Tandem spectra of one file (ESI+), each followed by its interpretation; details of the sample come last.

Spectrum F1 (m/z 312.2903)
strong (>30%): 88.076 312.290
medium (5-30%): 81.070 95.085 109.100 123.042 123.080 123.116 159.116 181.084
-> Ranked ion formulas (unconfirmed): C19H38NO2+ (50% of fragment height). The first would be C19H37NO2 as [M+H]+. If C19H38NO2+: main product ions: 123.116 C9H15+, 123.080 C8H11O+, 95.085 C7H11+, 88.076 C4H10NO+, 81.070 C6H9+. It comes off at 508 s.

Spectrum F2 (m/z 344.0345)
strong (>30%): 149.029 [C8H7NS+•] 344.034 [precursor]
medium (5-30%): 150.035 163.033 [C8H7N2S+ loss of C8H7NS2] 178.054 210.031 297.037 [C15H11N3S2+•] 298.975 328.003 [C15H10N3S3+ loss of CH4] 329.010 [C15H11N3S3+•]
-> Ion C16H14N3S3+, likely [M+H]+ of C16H13N3S3; structure open. Estimated probability 0.83. It comes off at 415 s.
Structure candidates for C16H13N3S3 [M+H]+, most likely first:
- CN(C)c1nc2ccc(Sc3nc4ccccc4s3)cc2s1 (in silico), p=0.14
- CN(C)c1ccc2nc(Sc3nc4ccccc4s3)sc2c1 (in silico), p=0.04
- something else, p=0.82

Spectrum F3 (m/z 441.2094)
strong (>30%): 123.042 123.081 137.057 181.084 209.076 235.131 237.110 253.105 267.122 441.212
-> Small ions: 123.081 C8H11O+. It comes off at 484 s.

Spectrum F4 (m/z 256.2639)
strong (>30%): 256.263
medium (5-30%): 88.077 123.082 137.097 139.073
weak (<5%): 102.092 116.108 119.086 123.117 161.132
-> The ion is C16H34NO+. This scan alone may not settle the call. It comes off at 496 s.

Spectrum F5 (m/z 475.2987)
strong (>30%): 251.047 [C12H12O4P+] 307.110 [C16H20O4P+ loss of C12H24] 363.172 [C20H28O4P+ loss of C8H16]
medium (5-30%): 181.082 252.050 308.112 364.175 419.236 [C24H36O4P+ loss of C4H8]
weak (<5%): 137.057 197.079
-> Ion C28H44O4P+, likely [M+H]+ of C28H43O4P; structure open. Class: Organic phosphoric acids and derivatives. Estimated probability 0.88. It comes off at 498 s.
Structure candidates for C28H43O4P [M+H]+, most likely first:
- bis(2,4-ditert-butylphenyl) hydrogen phosphate, CC(C)(C)c1ccc(OP(=O)(O)Oc2ccc(C(C)(C)C)cc2C(C)(C)C)c(C(C)(C)C)c1, p=0.30
- bis(2,6-ditert-butylphenyl) hydrogen phosphate, CC(C)(C)c1cccc(C(C)(C)C)c1OP(=O)(O)Oc1c(C(C)(C)C)cccc1C(C)(C)C, p=0.07
- CC(C)(C)CC(C)(C)c1ccc(OP(=O)(O)Oc2ccc(C(C)(C)CC(C)(C)C)cc2)cc1, p=0.04
- bis(3,5-ditert-butylphenyl) hydrogen phosphate, CC(C)(C)c1cc(OP(=O)(O)Oc2cc(C(C)(C)C)cc(C(C)(C)C)c2)cc(C(C)(C)C)c1, p=0.03
- something else, p=0.56

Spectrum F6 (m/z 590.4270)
strong (>30%): 89.060 121.064 [C8H9O+] 123.041 133.086 165.090 [C10H13O2+] 177.111 209.117 [C12H17O3+] 247.205 [C17H27O+] 291.231 [C19H31O2+]
medium (5-30%): 573.398 [C31H57O9+ loss of NH3]
-> Tentatively CCCCCCCCCc1ccc(OCCOCCOCCOCCOCCOCCOCCOCCO)cc1 or a related isomer (C31H56O9, [M+NH4]+). Estimated probability 0.52. It comes off at 458 s.
Structure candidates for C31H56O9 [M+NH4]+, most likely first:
- CCCCCCC(C)(C)c1ccc(OCCOCCOCCOCCOCCOCCOCCOCCO)cc1, p=0.19
- CCCCCCCCCc1ccc(OCCOCCOCCOCCOCCOCCOCCOCCO)cc1, p=0.19
- something else, p=0.62

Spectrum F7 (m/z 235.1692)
strong (>30%): 179.107 [C11H15O2+ (*c1cc(C=O)cc(C(C)(C)C)c1O)] 235.168 [precursor]
medium (5-30%): 123.043 139.006 163.076 [C10H11O2+ loss of C5H12]
weak (<5%): 107.084 119.084 123.078 177.090 180.110
-> Likely 3,5-Ditert-butyl-4-hydroxybenzaldehyde, CC(C)(C)c1cc(C=O)cc(C(C)(C)C)c1O (C15H22O2, [M+H]+). Estimated probability 0.89. It comes off at 419 s.
Structure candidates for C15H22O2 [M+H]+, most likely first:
- 3,5-Ditert-butyl-4-hydroxybenzaldehyde, CC(C)(C)c1cc(C=O)cc(C(C)(C)C)c1O, p=0.89
- 3,5-Di-tert-butylsalicylaldehyde, CC(C)(C)c1cc(C=O)c(O)c(C(C)(C)C)c1, p=0.05
- something else, p=0.06

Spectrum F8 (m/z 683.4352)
strong (>30%): 683.436 [precursor]
weak (<5%): 123.042 137.060 [C8H9O2+] 193.085 [C9H14NaO3+] 195.098 197.080 209.080 [C11H13O4+] 237.110 [C11H18NaO4+] 323.149 [C17H23O6+]
-> Ion formula probably C35H64NaO11+. Another ion of the same compound would help confirm this. Estimated probability 0.71. It comes off at 456 s.

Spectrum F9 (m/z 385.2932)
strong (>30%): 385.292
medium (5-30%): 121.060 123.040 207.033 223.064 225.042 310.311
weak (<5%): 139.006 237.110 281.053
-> Not annotated. It comes off at 447 s.

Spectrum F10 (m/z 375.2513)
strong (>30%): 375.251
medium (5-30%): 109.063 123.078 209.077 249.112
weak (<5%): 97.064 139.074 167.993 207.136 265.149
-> Ion C21H36NaO4+, likely [M+Na]+ of C21H36O4; structure open. It comes off at 459 s.

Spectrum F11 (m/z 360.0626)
strong (>30%): 224.041 [C13H8N2S+•] 257.020 [C13H9N2S2+ loss of C7H5N] 360.063 [precursor]
medium (5-30%): 225.044 258.024
weak (<5%): 124.021 [C6H6NS+] 226.040 259.018 358.366
-> Ion formula probably C20H14N3S2+. Estimated probability 0.58. It comes off at 478 s.

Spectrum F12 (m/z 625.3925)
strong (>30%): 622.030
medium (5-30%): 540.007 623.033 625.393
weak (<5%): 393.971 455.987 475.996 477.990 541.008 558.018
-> Ion formula probably C34H57O10+. The call may need more than this one scan. Some main peaks are unassigned, so the spectrum may be mixed. It comes off at 431 s.

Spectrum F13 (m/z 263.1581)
strong (>30%): 151.032 [C7H7N2S+ loss of C8H16] 207.095 [C11H15N2S+ loss of C4H8] 263.157 [precursor]
medium (5-30%): 124.021 [C6H6NS+ loss of C9H17N] 152.035 208.098
weak (<5%): 150.024 153.028 163.034 209.092
-> [M+H]+ of C15H22N2S; best candidate, uncertain: N,N-dibutyl-1,3-benzothiazol-2-amine, CCCCN(CCCC)c1nc2ccccc2s1. Estimated probability 0.52. It comes off at 436 s.
Structure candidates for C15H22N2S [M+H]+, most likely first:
- N,N-dibutyl-1,3-benzothiazol-2-amine, CCCCN(CCCC)c1nc2ccccc2s1, p=0.52
- N,N-bis(2-methylpropyl)-1,3-benzothiazol-2-amine, CC(C)CN(CC(C)C)c1nc2ccccc2s1, p=0.04
- something else, p=0.44

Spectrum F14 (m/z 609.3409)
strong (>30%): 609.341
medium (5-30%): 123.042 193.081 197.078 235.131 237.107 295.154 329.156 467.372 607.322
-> Not annotated. It comes off at 475 s.

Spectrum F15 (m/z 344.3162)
strong (>30%): 252.267 [C17H34N+ loss of C3H8O3] 282.280 [C18H36NO+ loss of C2H6O2] 300.288
medium (5-30%): 81.070 [C6H9+] 88.073 93.071 [C7H9+] 107.086 [C8H11+] 264.269 [C18H34N+ loss of C2H8O3] 270.278 [C17H36NO+ loss of C3H6O2] 283.278
-> Ion C20H42NO3+, likely [M+H]+ of C20H41NO3; structure open. Estimated probability 0.75. It comes off at 424 s.

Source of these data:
Source given for the study: food metagenome
Instrument: maXis
Preparation in this study: Ethanol extraction; C18 reversed-phase UHPLC; Bruker maXis Impact QTOF, positive polarity, LC-MS and LC-MS/MS.
Study design: Untargeted metabolomics of food samples from an Amazonian community along an urbanization gradient, compared with foods from a New York setting. Foods were extracted in ethanol and profiled by LC-MS/MS; no intervention design.
Setting: Amazon food
Food: Plantain with butter and sugar
Method: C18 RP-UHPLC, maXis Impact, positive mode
Extract: ethanol
Material: food
Study: UrbanizationGradient Foods
